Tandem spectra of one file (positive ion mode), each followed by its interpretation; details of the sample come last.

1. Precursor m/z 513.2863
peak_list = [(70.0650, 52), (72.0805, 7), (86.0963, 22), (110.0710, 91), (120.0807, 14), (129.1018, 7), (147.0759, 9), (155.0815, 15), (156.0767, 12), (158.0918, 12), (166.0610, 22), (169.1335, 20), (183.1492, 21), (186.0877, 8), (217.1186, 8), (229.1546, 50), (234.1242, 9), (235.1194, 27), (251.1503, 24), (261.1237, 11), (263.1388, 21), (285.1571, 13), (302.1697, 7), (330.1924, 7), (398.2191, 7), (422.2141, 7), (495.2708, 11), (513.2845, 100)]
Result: Low-mass fragments fit 169.1335 C9H17N2O+, 158.0918 C6H12N3O2+, 156.0767 C6H10N3O2+, 155.0815 C7H11N2O2+, 147.0759 C5H11N2O3+, 110.0710 C5H8N3+, 86.0963 C5H12N+, 72.0805 C4H10N+, 70.0650 C4H8N+. Ranked ion formulas (unconfirmed): C31H37N4O3+, score 0.10. Eluted at 1.9 min.

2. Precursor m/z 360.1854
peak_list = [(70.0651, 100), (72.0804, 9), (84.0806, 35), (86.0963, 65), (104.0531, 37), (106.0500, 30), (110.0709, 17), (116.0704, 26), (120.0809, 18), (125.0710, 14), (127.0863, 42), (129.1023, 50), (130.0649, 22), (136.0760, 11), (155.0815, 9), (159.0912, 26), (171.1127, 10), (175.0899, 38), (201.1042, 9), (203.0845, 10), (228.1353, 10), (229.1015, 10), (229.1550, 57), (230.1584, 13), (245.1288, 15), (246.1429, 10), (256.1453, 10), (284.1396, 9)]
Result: Low-mass fragments fit 171.1127 C8H15N2O2+, 159.0912 C10H11N2+, 155.0815 C7H11N2O2+, 136.0760 C8H10NO+, 130.0649 C9H8N+, 129.1023 C6H13N2O+, 127.0863 C6H11N2O+, 125.0710 C6H9N2O+, 116.0704 C5H10NO2+, 110.0709 C5H8N3+, 106.0500 C3H8NO3+, 86.0963 C5H12N+, 84.0806 C5H10N+, 72.0804 C4H10N+, 70.0651 C4H8N+. Eluted at 2.1 min.

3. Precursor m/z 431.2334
peak_list = [(70.0650, 95, "C4H8N+"), (72.0805, 15, "C4H10N+"), (84.0445, 8, "C4H6NO+"), (84.0807, 23, "C5H10N+"), (86.0964, 72, "C5H12N+"), (104.0525, 12, "C4H10NS+"), (110.0712, 20, "C5H8N3+"), (116.0706, 12, "C5H10NO2+"), (120.0804, 8), (127.0868, 12, "C6H11N2O+"), (129.1021, 37, "C6H13N2O+"), (173.1288, 19, "C8H17N2O2+"), (181.0974, 54, "C9H13N2O2+"), (183.1494, 9), (188.0706, 10, "C11H10NO2+"), (201.1234, 14, "C9H17N2O3+"), (229.1005, 22), (229.1543, 19, "C11H21N2O3+"), (233.1495, 12, "C10H21N2O4+ loss of C9H14N2OS"), (247.1107, 100, "C10H19N2O3S+ loss of C9H16N2O2"), (248.1136, 12), (263.1390, 46, "C14H19N2O3+ loss of C5H16N2O2S"), (302.1496, 29, "C16H20N3O3+ loss of C3H15NO2S"), (314.2069, 9, "C15H28N3O4+ loss of C4H7NOS"), (316.6646, 21), (317.1672, 10, "C18H25N2OS+ loss of CH10N2O4"), (429.2712, 12), (431.2348, 25, "C19H35N4O5S+ (precursor)")]
Result: Likely formula C19H34N4O5S ([M+H]+, ion C19H35N4O5S+). This scan alone may not settle the call. Estimated probability 0.84. Eluted at 2.7 min.

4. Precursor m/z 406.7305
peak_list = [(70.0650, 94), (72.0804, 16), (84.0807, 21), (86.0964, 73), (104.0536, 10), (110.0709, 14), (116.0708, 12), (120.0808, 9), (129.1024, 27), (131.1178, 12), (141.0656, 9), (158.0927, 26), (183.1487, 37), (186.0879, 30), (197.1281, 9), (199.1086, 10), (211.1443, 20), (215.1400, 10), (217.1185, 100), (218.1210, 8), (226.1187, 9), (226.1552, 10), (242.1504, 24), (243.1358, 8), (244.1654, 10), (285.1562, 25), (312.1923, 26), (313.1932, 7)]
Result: Low-mass fragments fit 141.0656 C6H9N2O2+, 131.1178 C6H15N2O+, 129.1024 C6H13N2O+, 116.0708 C5H10NO2+, 110.0709 C5H8N3+, 86.0964 C5H12N+, 84.0807 C5H10N+, 72.0804 C4H10N+, 70.0650 C4H8N+. Eluted at 3.7 min.

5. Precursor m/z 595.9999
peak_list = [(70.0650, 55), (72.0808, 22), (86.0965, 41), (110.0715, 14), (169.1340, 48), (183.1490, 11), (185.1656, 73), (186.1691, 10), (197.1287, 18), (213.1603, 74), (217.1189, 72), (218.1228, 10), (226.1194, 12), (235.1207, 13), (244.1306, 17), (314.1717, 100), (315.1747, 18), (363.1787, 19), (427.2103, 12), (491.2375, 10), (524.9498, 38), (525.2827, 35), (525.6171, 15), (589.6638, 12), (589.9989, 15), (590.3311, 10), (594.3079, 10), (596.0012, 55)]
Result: Low-mass fragments fit 169.1340 C9H17N2O+, 110.0715 C5H8N3+, 86.0965 C5H12N+, 72.0808 C4H10N+, 70.0650 C4H8N+. Eluted at 4.0 min.

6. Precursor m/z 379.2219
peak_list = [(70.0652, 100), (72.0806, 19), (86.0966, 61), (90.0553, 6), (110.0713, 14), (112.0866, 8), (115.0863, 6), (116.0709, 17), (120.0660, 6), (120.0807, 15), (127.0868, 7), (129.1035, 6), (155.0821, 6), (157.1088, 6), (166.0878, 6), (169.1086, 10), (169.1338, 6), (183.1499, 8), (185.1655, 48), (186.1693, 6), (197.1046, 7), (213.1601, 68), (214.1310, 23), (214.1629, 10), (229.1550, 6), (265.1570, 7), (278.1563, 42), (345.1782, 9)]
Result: Low-mass fragments fit 169.1338 C9H17N2O+, 127.0868 C6H11N2O+, 116.0709 C5H10NO2+, 115.0863 C5H11N2O+, 112.0866 C5H10N3+, 110.0713 C5H8N3+, 90.0553 C3H8NO2+, 86.0966 C5H12N+, 72.0806 C4H10N+, 70.0652 C4H8N+. Eluted at 4.2 min.

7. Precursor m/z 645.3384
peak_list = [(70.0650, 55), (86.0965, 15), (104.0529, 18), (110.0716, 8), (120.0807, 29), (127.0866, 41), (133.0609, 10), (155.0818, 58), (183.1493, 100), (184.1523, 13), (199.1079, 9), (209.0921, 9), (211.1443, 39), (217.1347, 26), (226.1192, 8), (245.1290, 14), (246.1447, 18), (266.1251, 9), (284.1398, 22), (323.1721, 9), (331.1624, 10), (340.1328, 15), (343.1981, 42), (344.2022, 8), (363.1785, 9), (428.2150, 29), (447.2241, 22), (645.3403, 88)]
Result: Low-mass fragments fit 155.0818 C7H11N2O2+, 127.0866 C6H11N2O+, 86.0965 C5H12N+, 70.0650 C4H8N+. Eluted at 4.5 min.

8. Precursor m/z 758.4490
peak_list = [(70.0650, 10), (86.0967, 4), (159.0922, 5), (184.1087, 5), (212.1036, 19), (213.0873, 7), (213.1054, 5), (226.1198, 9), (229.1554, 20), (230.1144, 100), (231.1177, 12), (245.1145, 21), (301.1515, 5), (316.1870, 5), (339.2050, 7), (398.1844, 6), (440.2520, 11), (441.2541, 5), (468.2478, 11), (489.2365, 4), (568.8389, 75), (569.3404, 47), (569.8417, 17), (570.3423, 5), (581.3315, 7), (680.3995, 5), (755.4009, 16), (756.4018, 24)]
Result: Low-mass fragments fit 159.0922 C10H11N2+, 70.0650 C4H8N+. Eluted at 4.5 min.

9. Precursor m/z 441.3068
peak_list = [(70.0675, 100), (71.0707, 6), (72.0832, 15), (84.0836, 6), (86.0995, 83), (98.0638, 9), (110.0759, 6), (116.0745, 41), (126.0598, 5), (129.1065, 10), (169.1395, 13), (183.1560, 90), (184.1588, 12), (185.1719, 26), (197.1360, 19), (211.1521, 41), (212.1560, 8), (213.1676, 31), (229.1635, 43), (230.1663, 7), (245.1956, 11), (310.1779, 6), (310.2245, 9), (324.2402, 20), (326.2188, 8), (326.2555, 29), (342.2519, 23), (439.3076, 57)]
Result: The ion is C22H41N4O5+. This scan alone may not settle the call. Some main peaks are unassigned, so the spectrum may be mixed. Eluted at 4.6 min.

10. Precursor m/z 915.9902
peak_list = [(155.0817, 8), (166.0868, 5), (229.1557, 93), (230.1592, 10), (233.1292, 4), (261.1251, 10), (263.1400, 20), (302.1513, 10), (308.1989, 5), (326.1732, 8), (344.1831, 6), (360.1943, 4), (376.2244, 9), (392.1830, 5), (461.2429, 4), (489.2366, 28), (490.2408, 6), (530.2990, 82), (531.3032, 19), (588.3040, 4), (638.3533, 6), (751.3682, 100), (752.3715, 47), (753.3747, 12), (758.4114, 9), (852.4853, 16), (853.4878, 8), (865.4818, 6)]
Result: Low-mass fragments fit 166.0868 C9H12NO2+, 155.0817 C7H11N2O2+. Eluted at 5.0 min.

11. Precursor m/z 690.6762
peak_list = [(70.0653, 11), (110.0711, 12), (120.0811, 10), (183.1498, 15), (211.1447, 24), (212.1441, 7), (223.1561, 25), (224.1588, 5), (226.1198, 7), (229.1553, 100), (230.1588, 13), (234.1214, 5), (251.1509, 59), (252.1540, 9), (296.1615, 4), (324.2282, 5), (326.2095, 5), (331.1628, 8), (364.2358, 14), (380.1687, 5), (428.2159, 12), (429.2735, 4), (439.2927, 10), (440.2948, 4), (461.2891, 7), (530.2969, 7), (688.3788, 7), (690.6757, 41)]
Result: Low-mass fragments fit 110.0711 C5H8N3+, 70.0653 C4H8N+. Eluted at 5.0 min.

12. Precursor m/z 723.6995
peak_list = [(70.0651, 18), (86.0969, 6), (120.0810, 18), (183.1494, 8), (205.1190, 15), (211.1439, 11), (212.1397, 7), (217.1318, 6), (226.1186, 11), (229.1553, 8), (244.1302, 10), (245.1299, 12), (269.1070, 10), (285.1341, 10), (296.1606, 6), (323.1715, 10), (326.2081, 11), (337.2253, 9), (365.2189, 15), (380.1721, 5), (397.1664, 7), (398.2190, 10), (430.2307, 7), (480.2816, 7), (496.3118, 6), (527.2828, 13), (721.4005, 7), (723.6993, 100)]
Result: Low-mass fragments fit 86.0969 C5H12N+, 70.0651 C4H8N+. Ranked ion formulas (unconfirmed): C45H91N2O4+, score 0.14. Eluted at 5.4 min.

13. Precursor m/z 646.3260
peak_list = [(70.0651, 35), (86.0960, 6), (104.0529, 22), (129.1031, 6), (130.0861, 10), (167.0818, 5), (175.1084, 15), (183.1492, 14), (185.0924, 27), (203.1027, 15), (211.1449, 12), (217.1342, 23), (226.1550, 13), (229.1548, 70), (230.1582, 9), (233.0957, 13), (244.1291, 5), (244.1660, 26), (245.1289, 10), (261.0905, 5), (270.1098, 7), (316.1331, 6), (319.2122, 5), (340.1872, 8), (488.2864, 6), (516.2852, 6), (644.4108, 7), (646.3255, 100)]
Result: Low-mass fragments fit 167.0818 C8H11N2O2+, 130.0861 C6H12NO2+, 86.0960 C5H12N+, 70.0651 C4H8N+. Eluted at 5.5 min.

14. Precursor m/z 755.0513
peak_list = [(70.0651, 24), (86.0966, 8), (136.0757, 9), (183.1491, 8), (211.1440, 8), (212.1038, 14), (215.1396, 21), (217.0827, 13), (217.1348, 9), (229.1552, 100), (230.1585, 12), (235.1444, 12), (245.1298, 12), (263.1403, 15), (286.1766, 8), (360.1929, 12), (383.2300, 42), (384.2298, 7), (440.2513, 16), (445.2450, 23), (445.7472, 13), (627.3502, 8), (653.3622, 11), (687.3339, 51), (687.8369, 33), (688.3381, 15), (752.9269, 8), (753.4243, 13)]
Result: Low-mass fragments fit 136.0757 C8H10NO+, 86.0966 C5H12N+, 70.0651 C4H8N+. Eluted at 6.0 min.

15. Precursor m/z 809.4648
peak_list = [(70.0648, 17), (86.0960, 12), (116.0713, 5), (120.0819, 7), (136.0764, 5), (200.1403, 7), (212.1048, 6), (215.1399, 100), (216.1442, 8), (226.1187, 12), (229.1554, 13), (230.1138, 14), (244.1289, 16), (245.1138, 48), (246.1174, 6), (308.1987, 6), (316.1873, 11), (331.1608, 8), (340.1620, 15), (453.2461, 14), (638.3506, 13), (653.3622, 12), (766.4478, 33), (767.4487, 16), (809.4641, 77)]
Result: Low-mass fragments fit 86.0960 C5H12N+, 70.0648 C4H8N+. Eluted at 6.4 min.

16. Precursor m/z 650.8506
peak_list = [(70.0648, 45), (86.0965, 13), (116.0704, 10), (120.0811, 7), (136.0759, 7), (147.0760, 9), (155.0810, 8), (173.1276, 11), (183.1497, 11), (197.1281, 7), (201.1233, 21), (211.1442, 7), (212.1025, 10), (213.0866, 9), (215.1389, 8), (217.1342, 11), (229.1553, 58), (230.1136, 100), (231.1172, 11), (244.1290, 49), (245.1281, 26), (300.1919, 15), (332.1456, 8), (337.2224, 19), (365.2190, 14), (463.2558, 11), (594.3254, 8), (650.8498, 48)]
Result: Low-mass fragments fit 147.0760 C5H11N2O3+, 136.0759 C8H10NO+, 116.0704 C5H10NO2+, 86.0965 C5H12N+, 70.0648 C4H8N+. Eluted at 6.5 min.

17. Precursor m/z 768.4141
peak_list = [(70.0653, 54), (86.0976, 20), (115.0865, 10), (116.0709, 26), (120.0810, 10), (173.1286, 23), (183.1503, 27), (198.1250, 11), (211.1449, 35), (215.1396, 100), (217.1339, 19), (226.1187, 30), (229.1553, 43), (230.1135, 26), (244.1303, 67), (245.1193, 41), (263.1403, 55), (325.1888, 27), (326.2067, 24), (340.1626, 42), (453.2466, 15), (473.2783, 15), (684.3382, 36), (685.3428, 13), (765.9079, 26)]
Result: Low-mass fragments fit 173.1286 C8H17N2O2+, 116.0709 C5H10NO2+, 115.0865 C5H11N2O+, 70.0653 C4H8N+. Eluted at 6.7 min.

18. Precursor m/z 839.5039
peak_list = [(70.0650, 17, "C4H8N+"), (86.0962, 6, "C5H12N+"), (116.0704, 5, "C5H10NO2+"), (120.0807, 7), (127.0863, 7, "C6H11N2O+"), (155.0815, 21, "C7H11N2O2+"), (183.1495, 29), (211.1443, 39, "C11H19N2O2+"), (212.1472, 5), (217.1343, 9, "C13H17N2O+"), (229.1550, 10, "C11H21N2O3+"), (230.1126, 4, "C9H16N3O4+"), (245.1145, 37, "C11H13N6O+"), (268.1660, 6, "C13H22N3O3+"), (274.1561, 6, "C17H22O3+•"), (284.1395, 8, "C16H18N3O2+"), (302.1510, 12), (310.2133, 47, "C16H28N3O3+"), (311.2166, 5), (371.2127, 6), (399.2032, 9), (423.2968, 7), (484.2933, 6), (512.2875, 7, "C27H38N5O5+"), (611.3565, 5), (724.4388, 5), (827.4304, 5), (839.5027, 100, "C43H67N8O9+ (precursor)")]
Result: Likely formula C43H66N8O9 ([M+H]+, ion C43H67N8O9+). Estimated probability 0.77. Eluted at 7.0 min.

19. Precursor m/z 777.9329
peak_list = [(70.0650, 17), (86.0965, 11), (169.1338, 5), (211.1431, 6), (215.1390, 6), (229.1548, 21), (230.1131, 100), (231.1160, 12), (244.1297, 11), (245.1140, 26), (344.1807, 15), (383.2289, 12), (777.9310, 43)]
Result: Low-mass fragments fit 169.1338 C9H17N2O+, 86.0965 C5H12N+, 70.0650 C4H8N+. Eluted at 7.6 min.

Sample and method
Acquired on: impact
Run details: run type: blank
Title: Burkholderia trimethoprim LB
MassIVE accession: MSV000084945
